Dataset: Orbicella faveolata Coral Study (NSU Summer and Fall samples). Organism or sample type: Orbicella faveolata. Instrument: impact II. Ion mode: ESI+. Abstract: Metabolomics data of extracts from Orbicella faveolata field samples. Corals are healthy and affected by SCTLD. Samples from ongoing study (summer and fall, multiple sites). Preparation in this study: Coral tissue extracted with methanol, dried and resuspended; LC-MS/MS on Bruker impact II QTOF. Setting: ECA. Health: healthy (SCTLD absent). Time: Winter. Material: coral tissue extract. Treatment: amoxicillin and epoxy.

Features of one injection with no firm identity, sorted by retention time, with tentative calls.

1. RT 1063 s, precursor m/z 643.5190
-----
518.4933   100% <C34H64NO2+>
262.2531   81% <C18H32N+>
280.2638   33% <C18H34NO+>
519.4968   32%
500.4840   31% <C34H62NO+>
643.5179   20% <precursor>
625.5070   18% <C36H70N2O4P+>
95.0858   15% <C7H11+>
263.2564   12%
520.5054   12%
81.0704   10% <C6H9+>
97.1012   9% <C7H13+>
501.4870   9%
119.0855   8% <C9H11+>
83.0861   8% <C6H11+>
264.2682   8% <C18H34N+>
109.1020   7% <C8H13+>
626.5091   7%
-----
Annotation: Tentatively CCCCCCCCCC=CCCC=CC(O)C(COP(=O)(O)CCN)NC(=O)CCCCCCCCCCCCCCC or a related isomer (C36H71N2O5P, [M+H]+). A better scan would help confirm this.
Structure candidates for C36H71N2O5P [M+H]+, most likely first: CCCCCCCCCC=CCCC=CC(O)C(COP(=O)(O)CCN)NC(=O)CCCCCCCCCCCCCCC: 0.58 | none of these: 0.42

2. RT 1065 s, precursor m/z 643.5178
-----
518.4926   100% <C34H64NO2+>
262.2529   67% <C18H32N+>
519.4965   31%
500.4825   28% <C34H62NO+>
280.2633   27% <C18H34NO+>
643.5170   20% <precursor>
625.5056   17% <C36H70N2O4P+>
520.5042   13%
263.2561   12%
95.0862   11% <C7H11+>
501.4866   10%
97.1012   9% <C7H13+>
264.2688   8% <C18H34N+>
79.0545   7% <C6H7+>
81.0701   7% <C6H9+>
119.0858   7% <C9H11+>
626.5089   6%
109.1016   6% <C8H13+>
-----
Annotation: Tentatively CCCCCCCCCC=CCCC=CC(O)C(COP(=O)(O)CCN)NC(=O)CCCCCCCCCCCCCCC or a related isomer (C36H71N2O5P, [M+H]+).
Structure candidates for C36H71N2O5P [M+H]+, most likely first: CCCCCCCCCC=CCCC=CC(O)C(COP(=O)(O)CCN)NC(=O)CCCCCCCCCCCCCCC: 0.64 | none of these: 0.36

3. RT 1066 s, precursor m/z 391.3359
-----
391.3362   100% <precursor>
157.1016   88% <C12H13+>
159.1172   28% <C12H15+>
107.0858   8% <C8H11+>
109.1011   8% <C8H13+>
95.0861   8% <C7H11+>
158.1052   8%
389.3197   7%
81.0702   6% <C6H9+>
155.0852   6% <C12H11+>
142.0775   6%
121.1017   6% <C9H13+>
93.0702   5% <C7H9+>
83.0852   5% <C6H11+>
-----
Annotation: Ion formula probably C29H43+. This ion alone may not settle the call.

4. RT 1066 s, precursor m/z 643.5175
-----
518.4929   100% <C34H64NO2+>
262.2533   80% <C18H32N+>
519.4966   33%
280.2637   31% <C18H34NO+>
500.4831   26% <C34H62NO+>
643.5176   21% <precursor>
625.5073   18% <C36H70N2O4P+>
263.2565   12%
520.5070   11% <C34H66NO2+>
81.0704   11% <C6H9+>
95.0861   10% <C7H11+>
501.4867   9%
83.0859   9% <C6H11+>
109.1015   8% <C8H13+>
264.2690   8% <C18H34N+>
79.0547   8% <C6H7+>
626.5098   7%
97.1017   7% <C7H13+>
-----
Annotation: Tentatively CCCCCCCCCC=CCCC=CC(O)C(COP(=O)(O)CCN)NC(=O)CCCCCCCCCCCCCCC or a related isomer (C36H71N2O5P, [M+H]+).
Structure candidates for C36H71N2O5P [M+H]+, most likely first: CCCCCCCCCC=CCCC=CC(O)C(COP(=O)(O)CCN)NC(=O)CCCCCCCCCCCCCCC: 0.64 | none of these: 0.36

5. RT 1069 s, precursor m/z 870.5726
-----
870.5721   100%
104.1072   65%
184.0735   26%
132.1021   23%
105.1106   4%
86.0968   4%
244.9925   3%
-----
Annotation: By mass alone: 132.1021 C6H14NO2+, 104.1072 C5H14NO+, 86.0968 C5H12N+.

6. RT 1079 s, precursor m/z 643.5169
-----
518.4927   100% <C34H64NO2+>
262.2532   71% <C18H32N+>
519.4960   33%
500.4831   31% <C34H62NO+>
280.2638   30% <C18H34NO+>
643.5165   21% <precursor>
625.5054   18% <C36H70N2O4P+>
95.0856   13% <C7H11+>
263.2567   11%
501.4866   11%
520.5045   9%
97.1014   9% <C7H13+>
83.0859   7% <C6H11+>
81.0703   7% <C6H9+>
119.0856   7% <C9H11+>
264.2670   7%
109.1013   6% <C8H13+>
281.2668   5%
-----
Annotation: C36H72N2O5P+; most likely C36H71N2O5P as [M+H]+. No structure assigned.
Structure candidates for C36H71N2O5P [M+H]+, most likely first: CCCCCCCCCC=CCCC=CC(O)C(COP(=O)(O)CCN)NC(=O)CCCCCCCCCCCCCCC: 0.56 | none of these: 0.44

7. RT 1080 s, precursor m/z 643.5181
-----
518.4932   100% <C34H64NO2+>
262.2531   72% <C18H32N+>
519.4970   31%
500.4836   30% <C34H62NO+>
280.2637   29% <C18H34NO+>
643.5179   21% <precursor>
625.5074   18% <C36H70N2O4P+>
263.2566   11%
95.0857   11% <C7H11+>
520.5054   10%
501.4862   10%
81.0702   8% <C6H9+>
83.0856   7% <C6H11+>
264.2679   6% <C18H34N+>
109.1016   6% <C8H13+>
79.0545   6% <C6H7+>
133.1018   6% <C10H13+>
626.5098   6%
-----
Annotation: C36H72N2O5P+; most likely C36H71N2O5P as [M+H]+. No structure assigned.
Structure candidates for C36H71N2O5P [M+H]+, most likely first: CCCCCCCCCC=CCCC=CC(O)C(COP(=O)(O)CCN)NC(=O)CCCCCCCCCCCCCCC: 0.56 | none of these: 0.44

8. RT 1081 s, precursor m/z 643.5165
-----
518.4932   100% <C34H64NO2+>
262.2529   73% <C18H32N+>
519.4963   31%
500.4837   30% <C34H62NO+>
280.2634   29% <C18H34NO+>
643.5162   21% <precursor>
625.5061   19% <C36H70N2O4P+>
263.2563   12%
95.0861   12% <C7H11+>
520.5060   11%
81.0699   10% <C6H9+>
501.4868   10%
626.5104   7%
97.1013   7% <C7H13+>
79.0543   6% <C6H7+>
83.0858   6% <C6H11+>
264.2691   6% <C18H34N+>
109.1012   6% <C8H13+>
-----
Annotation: Ion formula probably C36H72N2O5P+.
Structure candidates for C36H71N2O5P [M+H]+, most likely first: CCCCCCCCCC=CCCC=CC(O)C(COP(=O)(O)CCN)NC(=O)CCCCCCCCCCCCCCC: 0.56 | none of these: 0.44

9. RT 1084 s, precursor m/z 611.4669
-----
611.4664   100% <precursor>
335.2595   27%
333.2430   21% <C21H33O3+>
95.0858   17% <C7H11+>
121.1018   16% <C9H13+>
93.0699   16% <C7H9+>
259.2054   15% <C18H27O+>
161.1325   13% <C12H17+>
133.1012   12% <C10H13+>
107.0854   11% <C8H11+>
81.0703   11% <C6H9+>
173.1323   11% <C13H17+>
159.1168   11% <C12H15+>
175.1484   11% <C13H19+>
109.1009   10% <C8H13+>
105.0700   10% <C8H9+>
145.1011   10% <C11H13+>
135.1163   10% <C10H15+>
-----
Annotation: The ion is C39H63O5+.

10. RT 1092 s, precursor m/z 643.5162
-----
518.4930   100% <C34H64NO2+>
262.2530   72% <C18H32N+>
519.4958   30%
280.2636   27% <C18H34NO+>
500.4830   26% <C34H62NO+>
625.5060   18% <C36H70N2O4P+>
643.5168   18% <precursor>
263.2564   11%
95.0857   10% <C7H11+>
501.4875   9%
520.5048   8%
81.0699   7% <C6H9+>
83.0856   7% <C6H11+>
97.1010   6% <C7H13+>
109.1013   6% <C8H13+>
626.5089   6%
133.1015   6% <C10H13+>
119.0855   5% <C9H11+>
-----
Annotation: C36H72N2O5P+; most likely C36H71N2O5P as [M+H]+. No structure assigned.
Structure candidates for C36H71N2O5P [M+H]+, most likely first: CCCCCCCCCC=CCCC=CC(O)C(COP(=O)(O)CCN)NC(=O)CCCCCCCCCCCCCCC: 0.56 | none of these: 0.44

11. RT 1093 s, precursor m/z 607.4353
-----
607.4352   100% <precursor>
333.2425   42% <C21H33O3+>
119.0860   22% <C9H11+>
161.1326   21% <C12H17+>
331.2284   20%
133.1008   18% <C10H13+>
105.0705   17% <C8H9+>
95.0862   16% <C7H11+>
159.1166   16% <C12H15+>
91.0548   16% <C7H7+>
173.1317   15% <C13H17+>
107.0856   15% <C8H11+>
81.0702   15% <C6H9+>
93.0705   15% <C7H9+>
147.1163   15% <C11H15+>
257.1902   15% <C18H25O+>
121.1016   14% <C9H13+>
109.1014   13% <C8H13+>
-----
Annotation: Ion formula probably C39H59O5+.

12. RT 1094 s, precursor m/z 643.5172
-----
262.2531   100% <C18H32N+>
518.4936   100% <C34H64NO2+>
500.4837   38% <C34H62NO+>
280.2638   37% <C18H34NO+>
519.4972   30%
643.5179   19% <precursor>
625.5073   18% <C36H70N2O4P+>
263.2566   17%
95.0859   17% <C7H11+>
81.0703   13% <C6H9+>
501.4873   11%
97.1016   11% <C7H13+>
83.0859   10% <C6H11+>
79.0546   10% <C6H7+>
119.0858   9% <C9H11+>
109.1012   8% <C8H13+>
520.5049   8%
91.0546   8% <C7H7+>
-----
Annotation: Ion formula probably C36H72N2O5P+.
Structure candidates for C36H71N2O5P [M+H]+, most likely first: CCCCCCCCCC=CCCC=CC(O)C(COP(=O)(O)CCN)NC(=O)CCCCCCCCCCCCCCC: 0.56 | none of these: 0.44

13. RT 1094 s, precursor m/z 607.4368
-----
607.4350   100% <precursor>
333.2426   40% <C21H33O3+>
119.0859   18% <C9H11+>
161.1325   17% <C12H17+>
95.0857   16% <C7H11+>
133.1014   15% <C10H13+>
331.2275   15% <C21H31O3+>
257.1905   14% <C18H25O+>
107.0857   14% <C8H11+>
93.0699   13% <C7H9+>
105.0700   13% <C8H9+>
173.1340   13%
91.0546   12% <C7H7+>
109.1009   11% <C8H13+>
147.1170   11% <C11H15+>
121.1020   11% <C9H13+>
241.1946   11% <C18H25+>
159.1168   11% <C12H15+>
-----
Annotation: Ion formula probably C39H59O5+.

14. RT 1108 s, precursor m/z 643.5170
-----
518.4935   100% <C34H64NO2+>
262.2534   73% <C18H32N+>
519.4971   31%
500.4845   29%
280.2643   28% <C18H34NO+>
643.5170   19% <precursor>
625.5073   17% <C36H70N2O4P+>
95.0859   12% <C7H11+>
263.2570   11%
501.4871   10%
81.0702   9% <C6H9+>
520.5043   8%
83.0862   7% <C6H11+>
97.1017   7% <C7H13+>
79.0547   7% <C6H7+>
626.5094   6%
119.0857   6% <C9H11+>
109.1016   6% <C8H13+>
-----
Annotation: C36H72N2O5P+; most likely C36H71N2O5P as [M+H]+. No structure assigned.
Structure candidates for C36H71N2O5P [M+H]+, most likely first: CCCCCCCCCC=CCCC=CC(O)C(COP(=O)(O)CCN)NC(=O)CCCCCCCCCCCCCCC: 0.56 | none of these: 0.44

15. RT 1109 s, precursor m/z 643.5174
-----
518.4935   100% <C34H64NO2+>
262.2532   74% <C18H32N+>
519.4976   32%
500.4840   32% <C34H62NO+>
280.2638   28% <C18H34NO+>
643.5173   21% <precursor>
625.5073   19% <C36H70N2O4P+>
263.2566   14%
501.4880   11%
95.0857   11% <C7H11+>
520.5042   9%
97.1015   8% <C7H13+>
81.0702   8% <C6H9+>
83.0858   7% <C6H11+>
119.0856   7% <C9H11+>
626.5119   6%
91.0546   6% <C7H7+>
109.1016   6% <C8H13+>
-----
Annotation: C36H72N2O5P+; most likely C36H71N2O5P as [M+H]+. No structure assigned.
Structure candidates for C36H71N2O5P [M+H]+, most likely first: CCCCCCCCCC=CCCC=CC(O)C(COP(=O)(O)CCN)NC(=O)CCCCCCCCCCCCCCC: 0.56 | none of these: 0.44
